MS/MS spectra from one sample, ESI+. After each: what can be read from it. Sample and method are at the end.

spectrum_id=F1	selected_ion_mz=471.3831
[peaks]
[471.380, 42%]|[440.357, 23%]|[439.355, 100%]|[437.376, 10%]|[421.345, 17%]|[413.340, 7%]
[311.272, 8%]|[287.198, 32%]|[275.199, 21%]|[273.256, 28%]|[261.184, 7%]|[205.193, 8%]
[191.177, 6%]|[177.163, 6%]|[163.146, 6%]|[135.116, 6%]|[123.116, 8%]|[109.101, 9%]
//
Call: C31H51O3+; most likely C31H50O3 as [M+H]+. No structure assigned. Retention 14.9 min.
Fragment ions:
  109.101: C8H13+
  123.116: C9H15+
  135.116: C10H15+
  163.146: C12H19+
  177.163: C13H21+
  261.184: C17H25O2+
  273.256: C20H33+
  275.199: C18H27O2+
  287.198: C19H27O2+
  311.272: C23H35+
  413.340: C28H45O2+ (loss of C3H6O)
  421.345: C30H45O+ (loss of CH6O2)
  439.355: C30H47O2+ (loss of CH4O)
  471.380: C31H51O3+ precursor

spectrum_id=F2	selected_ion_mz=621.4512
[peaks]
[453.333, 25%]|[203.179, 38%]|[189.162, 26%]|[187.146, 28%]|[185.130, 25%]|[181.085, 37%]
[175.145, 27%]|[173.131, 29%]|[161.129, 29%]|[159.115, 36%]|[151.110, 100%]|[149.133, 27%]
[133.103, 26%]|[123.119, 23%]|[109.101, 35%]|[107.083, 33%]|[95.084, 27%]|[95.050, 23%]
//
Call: Best ion formula, uncertain: C40H61O5+. Retention 14.9 min.
Fragment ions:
  109.101: C8H13+
  151.110: C10H15O+
  159.115: C12H15+
  173.131: C13H17+
  181.085: C10H13O3+
  189.162: C14H21+
  203.179: C15H23+
  453.333: C30H45O3+

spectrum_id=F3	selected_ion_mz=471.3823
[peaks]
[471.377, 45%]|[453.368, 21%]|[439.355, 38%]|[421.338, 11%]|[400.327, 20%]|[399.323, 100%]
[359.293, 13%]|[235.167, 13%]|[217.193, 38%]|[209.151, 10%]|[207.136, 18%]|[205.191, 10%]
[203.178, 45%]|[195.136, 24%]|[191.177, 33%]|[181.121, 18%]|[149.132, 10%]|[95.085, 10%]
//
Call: C31H51O3+; most likely C31H50O3 as [M+H]+. No structure assigned. Likely class: Prenol lipids. Retention 15.0 min.
Structure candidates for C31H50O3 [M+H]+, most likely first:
  C=C(C)C1CCC2(C(=O)O)CCC3(C)C(CCC4C5(C)CCC(OC)C(C)(C)C5CCC43C)C12 (17%)
  Betulinic acid methyl ester, C=C(C)C1CCC2(C(=O)OC)CCC3(C)C(CCC4C5(C)CCC(O)C(C)(C)C5CCC43C)C12 (6%)
  C=C(C)C1CCC2(C)C(CCC3C4C5OCC4(CCC5(C)C)CCC32C)C1(C)CCC(=O)OC (5%)
  other (72%)
Fragment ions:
  95.085: C7H11+
  181.121: C11H17O2+
  203.178: C15H23+
  207.136: C13H19O2+
  235.167: C15H23O2+
  359.293: C24H39O2+
  399.323: C27H43O2+ (loss of C4H8O)
  439.355: C30H47O2+ (loss of CH4O)
  471.377: C31H51O3+ precursor

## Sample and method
Sample origin: Euphorbia myrsinites
Instrument: Maxis II q-TOF
Preparation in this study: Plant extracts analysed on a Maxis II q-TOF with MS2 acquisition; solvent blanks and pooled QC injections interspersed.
Study: Various plant parts
Tags: Euphorbia, LC-MS
Repository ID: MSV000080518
